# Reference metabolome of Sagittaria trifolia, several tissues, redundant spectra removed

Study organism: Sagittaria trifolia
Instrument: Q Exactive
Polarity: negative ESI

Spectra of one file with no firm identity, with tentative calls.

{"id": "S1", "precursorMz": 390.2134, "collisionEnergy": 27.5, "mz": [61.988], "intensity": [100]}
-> Best ion formula, uncertain: C18H32NO8-. Confidence 0.89.

{"id": "S2", "precursorMz": 391.1975, "collisionEnergy": 27.5, "mz": [59.014], "intensity": [100], "label": ["C2H3O2-"]}
-> Ion formula C18H31O9-; adduct and structure open. Class: Prenol lipids. Confidence 0.99.
Structure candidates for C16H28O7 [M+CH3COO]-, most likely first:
- CC(C)=CCC(O)C(C)=CCOC1OC(CO)C(O)C(O)C1O: 0.30
- other: 0.70

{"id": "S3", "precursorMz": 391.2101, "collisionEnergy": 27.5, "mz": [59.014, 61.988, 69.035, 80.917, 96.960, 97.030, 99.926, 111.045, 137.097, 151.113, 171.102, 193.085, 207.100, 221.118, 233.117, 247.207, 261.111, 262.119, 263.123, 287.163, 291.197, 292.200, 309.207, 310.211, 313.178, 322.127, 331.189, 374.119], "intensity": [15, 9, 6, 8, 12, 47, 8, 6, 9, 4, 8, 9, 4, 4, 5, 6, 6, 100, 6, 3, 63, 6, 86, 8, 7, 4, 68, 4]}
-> Losses from the precursor: C2H4O2 to 331.189. Fragments with one fitting formula: 137.097 C9H13O-, 111.045 C6H7O2-, 97.030 C5H5O2-, 69.035 C4H5O-, 59.014 C2H3O2-.

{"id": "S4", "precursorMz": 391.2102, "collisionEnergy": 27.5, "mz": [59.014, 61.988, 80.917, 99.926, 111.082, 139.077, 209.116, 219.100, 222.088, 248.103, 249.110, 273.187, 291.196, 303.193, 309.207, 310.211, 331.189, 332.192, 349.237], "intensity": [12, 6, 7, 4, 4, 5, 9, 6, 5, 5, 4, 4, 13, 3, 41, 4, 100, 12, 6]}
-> Losses from the precursor: C2H4O2 to 331.189. Fragments with one fitting formula: 59.014 C2H3O2-.

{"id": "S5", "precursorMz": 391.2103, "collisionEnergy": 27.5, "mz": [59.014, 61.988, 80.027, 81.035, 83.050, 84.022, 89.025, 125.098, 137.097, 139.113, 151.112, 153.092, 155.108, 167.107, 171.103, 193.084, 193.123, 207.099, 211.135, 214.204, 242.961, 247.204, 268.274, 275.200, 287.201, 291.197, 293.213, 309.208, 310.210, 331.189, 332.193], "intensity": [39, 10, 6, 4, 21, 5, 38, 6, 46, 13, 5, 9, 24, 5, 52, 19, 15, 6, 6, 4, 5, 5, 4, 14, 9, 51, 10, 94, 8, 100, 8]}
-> Losses from the precursor: C2H4O2 to 331.189. Fragments with one fitting formula: 171.103 C9H15O3-, 155.108 C9H15O2-, 139.113 C9H15O-, 137.097 C9H13O-, 125.098 C8H13O-, 89.025 C3H5O3-, 83.050 C5H7O-, 59.014 C2H3O2-.

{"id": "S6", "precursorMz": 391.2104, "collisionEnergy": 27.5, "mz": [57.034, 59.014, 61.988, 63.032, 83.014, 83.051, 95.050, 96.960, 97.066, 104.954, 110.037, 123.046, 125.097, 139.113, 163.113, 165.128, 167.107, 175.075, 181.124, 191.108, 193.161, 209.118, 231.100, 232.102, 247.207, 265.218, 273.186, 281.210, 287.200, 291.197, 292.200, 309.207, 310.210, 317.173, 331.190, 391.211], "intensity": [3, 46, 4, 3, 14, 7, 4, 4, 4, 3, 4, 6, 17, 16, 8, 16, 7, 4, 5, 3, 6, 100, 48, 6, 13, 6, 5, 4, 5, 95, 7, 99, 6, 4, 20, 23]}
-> Losses from the precursor: C2H4O2 to 331.190. Fragments with one fitting formula: 163.113 C11H15O-, 139.113 C9H15O-, 125.097 C8H13O-, 123.046 C7H7O2-, 83.051 C5H7O-, 83.014 C4H3O2-, 59.014 C2H3O2-.

{"id": "S7", "precursorMz": 392.2441, "collisionEnergy": 27.5, "mz": [55.990, 59.014, 61.988, 89.957, 99.926, 101.001, 112.082, 219.175, 263.166, 264.169, 349.238, 350.243], "intensity": [5, 5, 6, 5, 7, 5, 5, 6, 50, 7, 100, 11], "label": ["", "C2H3O2-", "", "", "", "", "", "", "C16H23O3-", "", "C21H33O4- loss of HNCO", ""]}
-> C22H34NO5-; most likely C22H35NO5 as [M-H]-. No structure assigned. Confidence 0.88.

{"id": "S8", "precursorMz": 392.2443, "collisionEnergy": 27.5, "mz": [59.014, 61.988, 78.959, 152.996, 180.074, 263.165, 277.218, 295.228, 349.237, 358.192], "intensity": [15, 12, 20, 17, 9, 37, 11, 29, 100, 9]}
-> Ion formula C22H34NO5-; adduct and structure open.

{"id": "S9", "precursorMz": 392.2443, "collisionEnergy": 27.5, "mz": [59.014, 59.989, 61.988, 80.027, 84.021, 85.029, 95.050, 99.926, 110.037, 111.045, 112.862, 114.032, 219.176, 233.115, 245.286, 257.191, 263.164, 275.202, 291.197, 310.211, 319.192, 349.238, 350.241], "intensity": [7, 3, 23, 7, 12, 19, 4, 12, 12, 5, 3, 8, 6, 4, 3, 9, 28, 21, 3, 6, 11, 100, 13], "label": ["C2H3O2-", "", "", "", "", "C4H5O2-", "C6H7O-", "", "C6H6O2-•", "C6H7O2-", "", "", "C15H23O-", "", "", "C18H25O-", "", "C18H27O2-", "", "", "C19H27O4- loss of C3H7NO", "C21H33O4- loss of HNCO", ""]}
-> Best ion formula, uncertain: C22H34NO5-. Confidence 0.85.

{"id": "S10", "precursorMz": 392.2443, "collisionEnergy": 27.5, "mz": [59.014, 61.988, 99.925, 190.002, 273.224, 322.070, 332.155, 332.192, 349.238, 350.242], "intensity": [6, 9, 4, 3, 5, 3, 8, 4, 100, 14], "label": ["C2H3O2-", "", "", "", "C19H29O-", "", "", "", "C21H33O4- loss of HNCO", ""]}
-> C22H34NO5-; most likely C22H35NO5 as [M-H]-. No structure assigned. Confidence 0.88.

{"id": "S11", "precursorMz": 392.2443, "collisionEnergy": 27.5, "mz": [61.988, 293.211, 311.222, 319.227, 333.206, 349.238, 350.242], "intensity": [3, 3, 5, 4, 8, 100, 11], "label": ["", "", "C18H31O4- loss of C4H3NO", "", "", "C21H33O4- loss of HNCO", ""]}
-> C22H34NO5-; most likely C22H35NO5 as [M-H]-. No structure assigned. Confidence 0.89.

{"id": "S12", "precursorMz": 392.2444, "collisionEnergy": 27.5, "mz": [61.988, 319.227, 349.238, 350.242], "intensity": [7, 5, 100, 11], "label": ["", "", "C21H33O4- loss of HNCO", ""]}
-> C22H34NO5-; most likely C22H35NO5 as [M-H]-. No structure assigned. Confidence 0.90.

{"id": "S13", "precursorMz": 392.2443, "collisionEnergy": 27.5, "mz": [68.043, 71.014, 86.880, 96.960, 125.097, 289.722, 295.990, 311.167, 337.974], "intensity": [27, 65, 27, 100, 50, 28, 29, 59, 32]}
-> Best ion formula, uncertain: C22H34NO5-. Some main peaks are unassigned, so the spectrum may be mixed.

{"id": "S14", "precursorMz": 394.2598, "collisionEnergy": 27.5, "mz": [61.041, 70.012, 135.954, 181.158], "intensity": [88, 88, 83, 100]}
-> Best ion formula, uncertain: C22H36NO5-. Some main peaks are unassigned, so the spectrum may be mixed.

{"id": "S15", "precursorMz": 395.2800, "collisionEnergy": 27.5, "mz": [61.988, 85.066, 99.007, 163.113, 194.877, 220.134, 277.707, 309.207, 310.209, 395.280], "intensity": [4, 2, 1, 33, 1, 21, 2, 29, 3, 100], "label": ["", "C5H9O-", "", "C11H15O-", "", "", "", "C18H29O4- loss of C5H10O", "", "precursor"]}
-> Best ion formula, uncertain: C23H39O5-. Confidence 0.74.
